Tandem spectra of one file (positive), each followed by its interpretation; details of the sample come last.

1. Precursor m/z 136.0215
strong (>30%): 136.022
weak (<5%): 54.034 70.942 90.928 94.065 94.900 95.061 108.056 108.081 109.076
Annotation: Best ion formula, uncertain: C7H6NS+. A better scan would help confirm this. Elutes at 705 s.

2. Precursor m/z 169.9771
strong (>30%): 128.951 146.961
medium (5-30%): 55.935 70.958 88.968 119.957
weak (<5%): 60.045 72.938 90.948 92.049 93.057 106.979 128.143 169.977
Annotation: Likely inorganic or metal-containing ion. Elutes at 706 s.

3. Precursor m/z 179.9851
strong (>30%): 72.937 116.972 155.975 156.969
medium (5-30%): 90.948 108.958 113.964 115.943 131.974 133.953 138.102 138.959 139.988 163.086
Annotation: Likely inorganic or metal-containing ion. Elutes at 706 s.

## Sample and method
Species: Mus musculus
Instrument: Q Exactive
Strain: C57BL/6N
Setting: normal light:dark cycle
Material: feces
Latitude and longitude as deposited: 40.10 N, 107.25 W
Time: day -1
Treatment: vehicle (borate-buffered saline)
Social defeat: SD
Method: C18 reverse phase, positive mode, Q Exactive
Dataset: ONR Primary - Stool
MassIVE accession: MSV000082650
